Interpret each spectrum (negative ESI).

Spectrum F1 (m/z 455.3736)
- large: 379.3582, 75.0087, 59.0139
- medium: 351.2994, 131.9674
Candidate ion formulas, none certain: C27H51O5- 0.91. Under C27H51O5-: fragment formulas: 379.3582 C25H47O2-, 75.0087 C2H3O3-, 59.0139 C2H3O2-. The spectrum may be mixed. RT = 7.9 min Collision energy 30.

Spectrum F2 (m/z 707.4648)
- large: 301.2171 [C20H29O2-], 227.2016 [C14H27O2-]
- medium: 424.2487, 302.2213, 257.2268 [C19H29-]
- small: 641.3818, 301.1725, 282.2532, 275.2025 [C18H27O2-], 228.2054, 227.2280, 203.1800, 196.0386, 188.1755, 176.0139, 140.0121, 75.0545
Tentatively CCC=CCC=CCC=CCC=CCC=CCCCCCC(=O)OC(COC(=O)CCCCCCCCCCCCC)COP(=O)(O)OC or a related isomer (C40H69O8P, [M-H]-). Likely class: Glycerophospholipids. Confidence 0.52. RT = 7.9 min Collision energy 30.
Candidates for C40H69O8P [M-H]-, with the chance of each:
- CCC=CCC=CCC=CCC=CCC=CCCCC(=O)OC(COC(=O)CCCCCCCCCCCCCC)COP(=O)(O)OCC 0.13
- CCC=CCC=CCC=CCC=CCC=CCCCC(=O)OC(COC(=O)CCCCCCCCCCCCC)COP(=O)(O)OCCC (in silico) 0.10
- CCC=CCC=CCC=CCC=CCC=CCCCC(=O)OC(COC(=O)CCCCCCCCCCCCCCC)COP(=O)(O)OC 0.03
- CCC=CCC=CCC=CCC=CCCCCC(=O)OC(COC(=O)CCCCCCCC=CCCCCCCC)COP(=O)(O)OCC 0.03
- CCC=CCC=CCC=CCC=CCC=CCCCCCC(=O)OC(COC(=O)CCCCCCCCCCCCC)COP(=O)(O)OC 0.03
- not listed 0.68

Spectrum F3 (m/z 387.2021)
- large: 387.2037 [C19H31O8- (precursor)], 59.0137 [C2H3O2-]
- medium: 245.1929, 242.8158, 240.0708, 87.0090 [C3H3O3-], 72.9818
Ion formula C19H31O8-; adduct and structure open. This scan alone may not settle the call. Confidence 0.93. The spectrum may be mixed. RT = 7.9 min Collision energy 30.

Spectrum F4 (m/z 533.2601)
- large: 123.9381, 117.9113, 99.0453 [C5H7O2-], 98.9854, 97.0654 [C6H9O-], 59.0138 [C2H3O2-]
Ion formula probably C25H41O12-. This ion alone may not settle the call. Confidence 0.69. The spectrum may be mixed. RT = 7.9 min Collision energy 30.

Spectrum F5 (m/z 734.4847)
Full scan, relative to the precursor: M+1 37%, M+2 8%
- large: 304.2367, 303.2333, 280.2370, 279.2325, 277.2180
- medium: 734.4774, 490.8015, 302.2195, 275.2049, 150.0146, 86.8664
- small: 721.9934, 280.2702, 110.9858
Ion C42H70O8P-, likely [M-H]- of C42H71O8P; structure open. Likely class: Glycerophospholipids. The selected precursor is its M+1 isotope peak. Confidence 0.87. RT = 7.9 min Collision energy 30.

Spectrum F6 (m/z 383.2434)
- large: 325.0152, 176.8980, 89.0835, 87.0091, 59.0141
Ion formula probably C21H35O6-. The spectrum may be mixed. RT = 7.9 min Collision energy 30.

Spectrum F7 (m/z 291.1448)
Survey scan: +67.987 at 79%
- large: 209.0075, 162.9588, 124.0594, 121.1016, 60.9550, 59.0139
Ion formula C13H23O7-; adduct and structure open. This scan alone may not settle the call. Much of the strong signal is not assigned to this ion. RT = 7.9 min Collision energy 30.

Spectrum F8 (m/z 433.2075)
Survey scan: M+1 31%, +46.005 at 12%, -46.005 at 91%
- large: 59.0137 [C2H3O2-]
- medium: 397.2342, 244.9767, 87.0089 [C3H3O3-], 57.0346 [C3H5O-]
Ion formula probably C20H33O10-. Confidence 0.89. RT = 7.9 min Collision energy 30.

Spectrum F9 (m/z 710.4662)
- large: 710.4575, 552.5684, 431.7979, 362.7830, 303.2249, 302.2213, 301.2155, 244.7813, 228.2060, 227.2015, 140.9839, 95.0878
Ion formula probably C39H67NO8P-. The selected precursor is its M+2 isotope peak. RT = 8.0 min Collision energy 30.

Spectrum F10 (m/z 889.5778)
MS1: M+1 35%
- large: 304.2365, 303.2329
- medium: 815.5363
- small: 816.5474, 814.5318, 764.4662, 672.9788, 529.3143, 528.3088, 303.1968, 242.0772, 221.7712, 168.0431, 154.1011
Ion formula probably C50H83NO10P-. The selected precursor is its M+1 isotope peak. Confidence 0.68. RT = 8.0 min Collision energy 30.

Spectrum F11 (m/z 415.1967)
- large: 59.0139 [C2H3O2-]
- medium: 380.1020, 349.9278, 174.8056, 143.0718 [C7H11O3-], 89.1218, 87.0091 [C3H3O3-]
Ion formula probably C20H31O9-. Confidence 0.71. The spectrum may be mixed. RT = 8.0 min Collision energy 30.

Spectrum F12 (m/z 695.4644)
- large: 303.2336 [C20H31O2-], 277.2167 [C18H29O2-]
- medium: 493.3101 [C28H46O5P-], 283.9276, 267.2338 [C17H31O2-], 239.2031
- small: 95.0648, 94.8922
Tentatively CCC=CCC=CCC=CCCCCCCCC(=O)OC(COC(=O)CCCCCCCC=CCCCCCCC)COP(=O)(O)OC or a related isomer (C39H69O8P, [M-H]-). Likely class: Glycerophospholipids. Confidence 0.52. RT = 8.0 min Collision energy 30.
Candidates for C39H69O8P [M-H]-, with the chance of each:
- CCC=CCC=CCC=CCCCCCCCC(=O)OC(COC(=O)CCCCCCCC=CCCCCCCC)COP(=O)(O)OC 0.23
- CCCCCC=CCC=CCC=CCCCCC(=O)OCC(COP(=O)(O)OC)OC(=O)CCCCCCCC=CCCCCCCC (in silico) 0.05
- not listed 0.72

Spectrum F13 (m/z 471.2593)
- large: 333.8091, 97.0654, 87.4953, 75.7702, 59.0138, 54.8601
Ion formula probably C24H39O9-. Much of the strong signal is not assigned to this ion. The spectrum may be mixed. RT = 8.0 min Collision energy 30.

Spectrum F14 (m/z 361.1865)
- large: 113.0609 [C6H9O2-], 59.0138 [C2H3O2-]
- medium: 57.0344 [C3H5O-], 52.7171, 50.3550
Ion formula C17H29O8-; adduct and structure open. Confidence 0.99. The spectrum may be mixed. RT = 8.1 min Collision energy 30.

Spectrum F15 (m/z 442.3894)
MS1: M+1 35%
- large: 59.0137 [C2H3O2-]
- medium: 386.8908, 297.9152, 139.2827, 95.2779, 84.1874, 69.7221, 57.7714
Ion formula C26H52NO4-; adduct and structure open. Confidence 0.90. RT = 8.1 min Collision energy 30.

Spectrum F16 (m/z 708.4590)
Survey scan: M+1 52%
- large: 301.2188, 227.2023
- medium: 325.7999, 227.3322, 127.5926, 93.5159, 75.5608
Ion formula probably C39H67NO8P-. RT = 8.1 min Collision energy 30.

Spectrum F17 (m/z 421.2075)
- large: 332.8799, 307.2776, 113.0608 [C6H9O2-], 97.0661 [C6H9O-], 59.0139 [C2H3O2-]
Ion formula probably C19H33O10-. This scan alone may not settle the call. Confidence 0.88. The spectrum may be mixed. RT = 8.1 min Collision energy 30.

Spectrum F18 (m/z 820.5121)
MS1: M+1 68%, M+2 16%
- large: 301.2170 [C20H29O2-], 281.2486 [C18H33O2-]
- medium: 820.5192 [C45H75NO10P- (precursor)], 536.2988 [C25H47NO9P-], 257.2275 [C19H29-]
- small: 689.2147, 687.4629, 490.8295, 302.2209, 301.1724, 282.2506, 203.1803 [C15H23-], 198.0183, 141.1556
Ion C45H75NO10P-, likely [M-H]- of C45H76NO10P; structure open. Likely class: Glycerophospholipids. Confidence 0.73. RT = 8.2 min Collision energy 30.

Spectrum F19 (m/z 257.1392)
- large: 257.1407 [C13H21O5- (precursor)], 197.0822 [C10H13O4- loss of C3H8O], 155.0705 [C8H11O3-], 153.0931, 87.0087 [C3H3O3-], 59.0139 [C2H3O2-]
- medium: 97.0661 [C6H9O-], 73.0294 [C3H5O2-]
Ion formula C13H21O5-; adduct and structure open. Confidence 1.00. The spectrum may be mixed. RT = 8.2 min Collision energy 30.

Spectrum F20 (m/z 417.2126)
- large: 59.0138 [C2H3O2-]
- medium: 53.4320
- small: 115.5162, 77.0556
Ion formula C20H33O9-; adduct and structure open. This scan alone may not settle the call. Confidence 0.95. The spectrum may be mixed. RT = 8.2 min Collision energy 30.

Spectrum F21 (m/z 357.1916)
- large: 143.0710 [C7H11O3-], 87.0089 [C3H3O3-], 59.0139 [C2H3O2-]
- medium: 308.2904, 189.8348
Ion formula probably C18H29O7-. Confidence 0.89. The spectrum may be mixed. RT = 8.2 min Collision energy 30.

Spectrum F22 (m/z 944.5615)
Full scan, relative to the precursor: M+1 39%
- large: 141.0168 [C4H6NaO4-]
- small: 590.3235, 276.4496, 131.3066
Ion formula probably C50H84NNaO12P-. This ion alone may not settle the call. Confidence 0.67. RT = 8.2 min Collision energy 30.

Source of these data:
Organism or sample type: Caenorhabditis elegans
Instrument: Thermo Orbitrap ID-X Tribrid
Study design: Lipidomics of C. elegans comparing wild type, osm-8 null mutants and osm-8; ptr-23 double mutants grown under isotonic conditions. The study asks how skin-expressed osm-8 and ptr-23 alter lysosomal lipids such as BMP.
This injection: genotype: wild type; time: day 1 adult; material: whole worms (day 1 adults); medium: NGM plates with OP50, 51 mM NaCl; method: negative mode lipidomics, C18
Dataset: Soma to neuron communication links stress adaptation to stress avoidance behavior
